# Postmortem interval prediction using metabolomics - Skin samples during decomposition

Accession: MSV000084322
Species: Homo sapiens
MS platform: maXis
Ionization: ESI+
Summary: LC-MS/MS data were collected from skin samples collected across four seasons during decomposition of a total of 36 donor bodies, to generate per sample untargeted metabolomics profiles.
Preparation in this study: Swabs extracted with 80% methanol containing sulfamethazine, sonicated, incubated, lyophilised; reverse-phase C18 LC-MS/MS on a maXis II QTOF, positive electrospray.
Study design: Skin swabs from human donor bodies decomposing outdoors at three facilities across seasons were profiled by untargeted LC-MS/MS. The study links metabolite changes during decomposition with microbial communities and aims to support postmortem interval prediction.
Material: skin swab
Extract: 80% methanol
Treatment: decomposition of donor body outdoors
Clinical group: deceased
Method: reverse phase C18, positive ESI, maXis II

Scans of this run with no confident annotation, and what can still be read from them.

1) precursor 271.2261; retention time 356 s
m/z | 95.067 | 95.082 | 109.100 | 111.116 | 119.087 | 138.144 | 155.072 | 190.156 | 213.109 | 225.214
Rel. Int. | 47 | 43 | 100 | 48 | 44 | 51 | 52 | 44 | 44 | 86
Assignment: Tentative composition C16H31O3+. This scan alone may not settle the call. Some main peaks are unassigned, so the spectrum may be mixed.

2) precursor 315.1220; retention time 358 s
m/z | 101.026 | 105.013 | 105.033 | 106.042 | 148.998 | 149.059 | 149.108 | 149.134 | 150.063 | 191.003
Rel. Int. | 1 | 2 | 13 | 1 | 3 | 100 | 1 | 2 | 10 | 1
annotation | - | - | C7H5O+ benzoyl | - | - | C9H9O2+ (*CCOC(=O)c1ccccc1) | - | - | - | -
Assignment: Likely Diethylene glycol dibenzoate, O=C(OCCOCCOC(=O)c1ccccc1)c1ccccc1 (C18H18O5, [M+H]+). This scan alone may not settle the call.
Ranked candidates for C18H18O5 [M+H]+: Diethylene glycol dibenzoate, O=C(OCCOCCOC(=O)c1ccccc1)c1ccccc1 86%; something else 14%

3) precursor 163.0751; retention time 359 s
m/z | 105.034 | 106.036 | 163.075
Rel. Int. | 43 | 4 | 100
annotation | C7H5O+ (C3H6O lost) | - | C10H11O2+ (precursor)
Assignment: The ion is C10H11O2+. May be an in-source fragment.

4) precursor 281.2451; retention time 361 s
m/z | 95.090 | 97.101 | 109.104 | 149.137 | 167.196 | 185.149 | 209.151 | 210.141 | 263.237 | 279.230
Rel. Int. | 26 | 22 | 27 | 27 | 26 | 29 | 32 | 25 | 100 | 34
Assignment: Tentative composition C18H33O2+. Some main peaks are unassigned, so the spectrum may be mixed.

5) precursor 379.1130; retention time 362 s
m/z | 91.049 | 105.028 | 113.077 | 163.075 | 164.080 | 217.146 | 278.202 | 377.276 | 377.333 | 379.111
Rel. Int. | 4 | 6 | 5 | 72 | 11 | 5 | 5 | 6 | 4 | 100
annotation | - | - | - | C10H11O2+ | - | - | - | - | - | C20H20NaO6+ (precursor)
Assignment: Ion C20H20NaO6+, likely [M+Na]+ of C20H20O6; structure open. Class: Benzene and substituted derivatives. This scan alone may not settle the call.

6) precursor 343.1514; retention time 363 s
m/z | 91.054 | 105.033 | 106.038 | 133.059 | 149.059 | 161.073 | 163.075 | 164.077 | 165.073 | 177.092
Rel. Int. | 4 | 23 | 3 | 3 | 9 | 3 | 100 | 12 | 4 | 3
annotation | - | C7H5O+ | - | - | C9H9O2+ | - | C10H11O2+ | - | - | -
Assignment: Tentatively Di(propylene glycol) dibenzoate, CC(COCC(C)OC(=O)c1ccccc1)OC(=O)c1ccccc1 (C20H22O5, [M+H]+). Class: Benzene and substituted derivatives.
Ranked candidates for C20H22O5 [M+H]+: Di(propylene glycol) dibenzoate, CC(COCC(C)OC(=O)c1ccccc1)OC(=O)c1ccccc1 59%; 2-(2-benzoyloxypropoxy)propyl benzoate, CC(COC(=O)c1ccccc1)OCC(C)OC(=O)c1ccccc1 11%; 3-(3-benzoyloxypropoxy)propyl benzoate, O=C(OCCCOCCCOC(=O)c1ccccc1)c1ccccc1 10%; 2-(1-benzoyloxypropan-2-yloxy)propyl benzoate, CC(COC(=O)c1ccccc1)OC(C)COC(=O)c1ccccc1 9%; something else 11%

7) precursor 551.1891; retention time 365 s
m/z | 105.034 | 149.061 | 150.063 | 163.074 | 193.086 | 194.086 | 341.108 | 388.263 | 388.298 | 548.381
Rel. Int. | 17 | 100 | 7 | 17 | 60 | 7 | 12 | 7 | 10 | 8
annotation | C7H5O+ | C9H9O2+ | - | C10H11O2+ | C11H13O3+ | - | - | - | - | -
Assignment: Ion C30H31O10+, likely [M+H]+ of C30H30O10; structure open. This scan alone may not settle the call.
Ranked candidates for C30H30O10 [M+H]+: O=C(OCCOCCOC(=O)c1ccccc1C(=O)OCCOCCOC(=O)c1ccccc1)c1ccccc1 (in silico) 14%; something else 86%

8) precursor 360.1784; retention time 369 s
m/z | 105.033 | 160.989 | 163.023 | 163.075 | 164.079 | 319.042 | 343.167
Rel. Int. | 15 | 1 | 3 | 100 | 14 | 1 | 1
annotation | C7H5O+ | - | - | C10H11O2+ | - | - | -
Assignment: Tentatively Di(propylene glycol) dibenzoate, CC(COCC(C)OC(=O)c1ccccc1)OC(=O)c1ccccc1 (C20H22O5, [M+NH4]+). Class: Benzene and substituted derivatives.
Ranked candidates for C20H22O5 [M+NH4]+: Di(propylene glycol) dibenzoate, CC(COCC(C)OC(=O)c1ccccc1)OC(=O)c1ccccc1 63%; 2-(2-benzoyloxypropoxy)propyl benzoate, CC(COC(=O)c1ccccc1)OCC(C)OC(=O)c1ccccc1 14%; 2-(1-benzoyloxypropan-2-yloxy)propyl benzoate, CC(COC(=O)c1ccccc1)OC(C)COC(=O)c1ccccc1 6%; 3-(3-benzoyloxypropoxy)propyl benzoate, O=C(OCCCOCCCOC(=O)c1ccccc1)c1ccccc1 4%; something else 13%

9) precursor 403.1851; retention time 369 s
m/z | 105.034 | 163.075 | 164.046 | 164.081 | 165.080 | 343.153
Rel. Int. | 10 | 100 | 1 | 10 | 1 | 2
annotation | C7H5O+ | C10H11O2+ | - | - | - | -
Assignment: Tentative composition C21H27N2O6+.

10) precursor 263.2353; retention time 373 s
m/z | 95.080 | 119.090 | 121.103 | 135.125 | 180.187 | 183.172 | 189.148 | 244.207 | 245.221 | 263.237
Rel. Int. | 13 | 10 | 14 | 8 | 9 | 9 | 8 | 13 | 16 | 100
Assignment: The ion is C18H31O+. This scan alone may not settle the call.

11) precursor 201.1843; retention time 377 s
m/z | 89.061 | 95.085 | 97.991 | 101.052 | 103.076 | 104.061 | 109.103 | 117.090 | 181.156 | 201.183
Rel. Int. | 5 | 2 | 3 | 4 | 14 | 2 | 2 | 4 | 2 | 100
annotation | - | C7H11+ | - | - | C5H11O2+ (C7H14 lost) | - | - | C6H13O2+ (C6H12 lost) | - | C12H25O2+ (precursor)
Assignment: Ion C12H25O2+, likely [M+H]+ of C12H24O2; structure open.
Ranked candidates for C12H24O2 [M+H]+: Dodecanoic acid, CCCCCCCCCCCC(=O)O 24%; Decyl acetate, CCCCCCCCCCOC(C)=O 21%; Methyl undecanoate, CCCCCCCCCCC(=O)OC 11%; something else 44%

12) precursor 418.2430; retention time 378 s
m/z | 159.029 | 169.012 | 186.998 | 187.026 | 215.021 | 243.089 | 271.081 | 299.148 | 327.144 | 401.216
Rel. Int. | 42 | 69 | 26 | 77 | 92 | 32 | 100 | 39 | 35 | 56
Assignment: The ion is C20H36NO8+.

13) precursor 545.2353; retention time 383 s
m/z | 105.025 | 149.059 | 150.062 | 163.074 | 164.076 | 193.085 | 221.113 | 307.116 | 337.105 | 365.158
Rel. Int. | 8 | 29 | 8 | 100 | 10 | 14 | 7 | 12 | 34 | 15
annotation | - | C9H9O2+ | - | C10H11O2+ | - | C11H13O3+ | - | C16H19O6+ | C20H17O5+ | -
Assignment: Ion C29H37O10+, likely [M+H]+ of C29H36O10; structure open. Another ion of the same compound would help confirm this.

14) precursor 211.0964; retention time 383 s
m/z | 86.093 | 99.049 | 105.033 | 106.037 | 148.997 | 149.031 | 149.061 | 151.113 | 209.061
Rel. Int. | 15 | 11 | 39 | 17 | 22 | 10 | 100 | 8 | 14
annotation | - | - | C7H5O+ benzoyl | - | - | - | C9H9O2+ (*CCOC(=O)c1ccccc1) | - | -
Assignment: Likely 2-(2-Hydroxyethoxy)ethyl benzoate, O=C(OCCOCCO)c1ccccc1 (C11H14O4, [M+H]+). Class: Benzene and substituted derivatives. This scan alone may not settle the call.
Ranked candidates for C11H14O4 [M+H]+: 2-(2-Hydroxyethoxy)ethyl benzoate, O=C(OCCOCCO)c1ccccc1 77%; something else 23%

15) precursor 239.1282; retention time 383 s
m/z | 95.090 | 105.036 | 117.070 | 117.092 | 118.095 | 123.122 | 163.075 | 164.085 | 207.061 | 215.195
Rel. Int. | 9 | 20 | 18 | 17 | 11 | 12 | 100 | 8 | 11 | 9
annotation | - | - | C9H9+ | C6H13O2+ | - | - | C10H11O2+ (C3H8O2 lost) | - | - | -
Assignment: Ion C13H19O4+, likely [M+H]+ of C13H18O4; structure open. Class: Benzene and substituted derivatives. This scan alone may not settle the call.

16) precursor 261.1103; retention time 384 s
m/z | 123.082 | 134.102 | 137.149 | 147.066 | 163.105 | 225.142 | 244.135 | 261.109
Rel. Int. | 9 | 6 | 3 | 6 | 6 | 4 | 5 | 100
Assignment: The ion is C13H18NaO4+. Another ion of the same compound would help confirm this.

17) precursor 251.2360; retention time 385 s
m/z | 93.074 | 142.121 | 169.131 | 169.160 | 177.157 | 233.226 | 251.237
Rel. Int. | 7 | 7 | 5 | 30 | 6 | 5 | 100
annotation | - | - | - | C11H21O+ (C6H10 lost) | - | C17H29+ (H2O lost) | C17H31O+ (precursor)
Assignment: Tentative composition C17H31O+.
Ranked candidates for C17H30O [M+H]+: 2-cyclohexyl-1-pentylcyclohex-2-en-1-ol, CCCCCC1(O)CCCC=C1C1CCCCC1 11%; 2-cyclohexyl-5-(4-methylpentyl)cyclopentan-1-one, CC(C)CCCC1CCC(C2CCCCC2)C1=O 3%; something else 86%

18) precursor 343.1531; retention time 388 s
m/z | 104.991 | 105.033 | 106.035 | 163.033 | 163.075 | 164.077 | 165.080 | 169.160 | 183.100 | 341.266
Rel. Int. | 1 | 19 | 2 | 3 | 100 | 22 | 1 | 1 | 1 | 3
annotation | - | C7H5O+ | - | - | C10H11O2+ | - | - | - | - | -
Assignment: Tentatively Di(propylene glycol) dibenzoate, CC(COCC(C)OC(=O)c1ccccc1)OC(=O)c1ccccc1 (C20H22O5, [M+H]+). Class: Benzene and substituted derivatives.
Ranked candidates for C20H22O5 [M+H]+: Di(propylene glycol) dibenzoate, CC(COCC(C)OC(=O)c1ccccc1)OC(=O)c1ccccc1 61%; 2-(2-benzoyloxypropoxy)propyl benzoate, CC(COC(=O)c1ccccc1)OCC(C)OC(=O)c1ccccc1 11%; 3-(3-benzoyloxypropoxy)propyl benzoate, O=C(OCCCOCCCOC(=O)c1ccccc1)c1ccccc1 10%; 2-(1-benzoyloxypropan-2-yloxy)propyl benzoate, CC(COC(=O)c1ccccc1)OC(C)COC(=O)c1ccccc1 9%; something else 9%

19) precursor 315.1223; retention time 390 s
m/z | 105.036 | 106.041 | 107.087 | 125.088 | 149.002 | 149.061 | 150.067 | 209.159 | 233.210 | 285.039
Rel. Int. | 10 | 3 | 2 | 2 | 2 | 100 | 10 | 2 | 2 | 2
annotation | - | - | - | - | - | C9H9O2+ (*CCOC(=O)c1ccccc1) | - | - | - | -
Assignment: Likely Diethylene glycol dibenzoate, O=C(OCCOCCOC(=O)c1ccccc1)c1ccccc1 (C18H18O5, [M+H]+).
Ranked candidates for C18H18O5 [M+H]+: Diethylene glycol dibenzoate, O=C(OCCOCCOC(=O)c1ccccc1)c1ccccc1 83%; something else 17%

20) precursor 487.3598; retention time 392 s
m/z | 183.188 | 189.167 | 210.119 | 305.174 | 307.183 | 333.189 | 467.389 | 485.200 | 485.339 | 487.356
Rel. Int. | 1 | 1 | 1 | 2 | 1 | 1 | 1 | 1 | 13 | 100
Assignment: Tentative composition C25H52NaO7+. Another ion of the same compound would help confirm this.

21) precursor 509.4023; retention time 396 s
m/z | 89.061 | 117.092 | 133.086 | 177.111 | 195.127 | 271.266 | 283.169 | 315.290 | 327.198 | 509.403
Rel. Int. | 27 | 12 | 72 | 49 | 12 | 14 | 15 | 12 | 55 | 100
annotation | - | C6H13O2+ | - | - | - | C17H35O2+ | - | C19H39O3+ | - | C27H57O8+ (precursor)
Assignment: Tentative composition C27H57O8+. This scan alone may not settle the call.
Ranked candidates for C27H56O8 [M+H]+: CCCCCCCCCCCCCOCCOCCOCCOCCOCCOCCOCCO 4%; CCCCCCCOCCOCCOCCOCCOCCOCCOCCOCCCCCC 3%; CCCCCCCCOCCOCCOCCOCCOCCOCCOCCOCCCCC 3%; CCCCCCCCCCCCC(COCCOCCOCCOCCOCCOCCO)OC 3%; CCCCCCCCC(CCCC)OCCOCCOCCOCCOCCOCCOCCO 3%; something else 84%

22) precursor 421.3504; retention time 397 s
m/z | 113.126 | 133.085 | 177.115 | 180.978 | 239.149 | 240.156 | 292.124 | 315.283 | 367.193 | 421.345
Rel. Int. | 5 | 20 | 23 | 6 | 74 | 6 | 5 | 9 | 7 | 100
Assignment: Ranked ion formulas (unconfirmed): C24H45N4O2+ (score 0.09, explains 60%).

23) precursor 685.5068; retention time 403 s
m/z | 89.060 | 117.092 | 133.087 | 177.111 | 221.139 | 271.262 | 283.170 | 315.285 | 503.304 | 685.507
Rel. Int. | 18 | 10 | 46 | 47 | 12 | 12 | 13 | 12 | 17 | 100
annotation | C4H9O2+ | C6H13O2+ | C6H13O3+ | C8H17O4+ | C10H21O5+ | C17H35O2+ | C19H23O2+ | - | C22H47O12+ | C35H73O12+ (precursor)
Assignment: Tentative composition C35H73O12+.
Ranked candidates for C35H72O12 [M+H]+: CCCCCCCCCCCCCOCCOCCOCCOCCOCCOCCOCCOCCOCCOCCOCCO 41%; something else 59%

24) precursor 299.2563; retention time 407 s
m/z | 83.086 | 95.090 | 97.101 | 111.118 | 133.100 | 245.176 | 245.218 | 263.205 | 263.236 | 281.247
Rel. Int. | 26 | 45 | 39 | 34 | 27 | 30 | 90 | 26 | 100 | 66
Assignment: Precursor loses H2O to 281.247, 2 H2O to 263.236. Fragments with one fitting formula: 111.118 C8H15+, 97.101 C7H13+, 83.086 C6H11+.

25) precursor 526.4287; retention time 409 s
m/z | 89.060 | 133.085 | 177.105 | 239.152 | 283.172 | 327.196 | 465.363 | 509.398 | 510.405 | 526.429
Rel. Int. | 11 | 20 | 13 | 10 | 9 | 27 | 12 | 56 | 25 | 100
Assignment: Tentative composition C27H60NO8+. This scan alone may not settle the call.

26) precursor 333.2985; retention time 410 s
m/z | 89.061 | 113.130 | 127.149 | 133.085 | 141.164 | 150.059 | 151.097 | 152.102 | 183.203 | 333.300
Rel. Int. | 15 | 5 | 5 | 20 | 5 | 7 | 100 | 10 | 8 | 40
annotation | - | - | C9H19+ | - | C10H21+ | - | C6H15O4+ | - | - | C19H41O4+ (precursor)
Assignment: [M+H]+ of C19H40O4; a weak lead is 2-[2-(2-tridecoxyethoxy)ethoxy]ethanol, CCCCCCCCCCCCCOCCOCCOCCO or something close to it. Class: Organooxygen compounds.
Ranked candidates for C19H40O4 [M+H]+: 2-[2-(2-tridecoxyethoxy)ethoxy]ethanol, CCCCCCCCCCCCCOCCOCCOCCO 41%; something else 59%

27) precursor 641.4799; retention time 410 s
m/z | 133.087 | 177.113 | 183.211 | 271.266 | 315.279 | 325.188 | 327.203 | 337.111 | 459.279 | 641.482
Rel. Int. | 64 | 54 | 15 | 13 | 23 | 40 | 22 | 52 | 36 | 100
annotation | C6H13O3+ | C8H17O4+ | C13H27+ | C17H35O2+ | - | C14H29O8+ | C14H31O8+ | - | C20H43O11+ | C33H69O11+ (precursor)
Assignment: Tentative composition C33H69O11+.
Ranked candidates for C33H68O11 [M+H]+: C13-Alcohol-10-ethoxylate, CCCCCCCCCCCCCOCCOCCOCCOCCOCCOCCOCCOCCOCCOCCO 25%; CCCCCCCCCCCC(C)OCCOCCOCCOCCOCCOCCOCCOCCOCCOCCO 7%; CCCCCCCOCCOCCOCCOCCOCC(O)COCCOCCOCCOCCOCCCCCCC 4%; CCCCCCCOCCOCCOCCOCCOCCOCCOCCOCCOCCOCCOCCCCCC 4%; CC(C)CCCCCCCCCCOCCOCCOCCOCCOCCOCCOCCOCCOCCOCCO 3%; something else 57%

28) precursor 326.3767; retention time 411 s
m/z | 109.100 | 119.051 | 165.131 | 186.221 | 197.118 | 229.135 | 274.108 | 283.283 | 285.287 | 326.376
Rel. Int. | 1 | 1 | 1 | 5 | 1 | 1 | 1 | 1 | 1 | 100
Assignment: [M]+ of C22H48N; a weak lead is Didecyl-dimethylammonium, CCCCCCCCCC[N+](C)(C)CCCCCCCCCC or something close to it.

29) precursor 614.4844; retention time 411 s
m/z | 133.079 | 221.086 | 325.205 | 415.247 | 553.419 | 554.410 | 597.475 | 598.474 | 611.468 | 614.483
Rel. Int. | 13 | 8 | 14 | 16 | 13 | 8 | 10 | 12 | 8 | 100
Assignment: Tentative composition C31H68NO10+. This scan alone may not settle the call.

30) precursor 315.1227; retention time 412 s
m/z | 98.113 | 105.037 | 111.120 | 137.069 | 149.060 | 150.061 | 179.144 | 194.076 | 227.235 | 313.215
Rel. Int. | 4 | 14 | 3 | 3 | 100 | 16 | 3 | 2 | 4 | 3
annotation | - | - | - | - | C9H9O2+ | - | - | - | - | -
Assignment: Tentatively Diethylene glycol dibenzoate, O=C(OCCOCCOC(=O)c1ccccc1)c1ccccc1 (C18H18O5, [M+H]+). This scan alone may not settle the call.
Ranked candidates for C18H18O5 [M+H]+: Diethylene glycol dibenzoate, O=C(OCCOCCOC(=O)c1ccccc1)c1ccccc1 62%; something else 38%
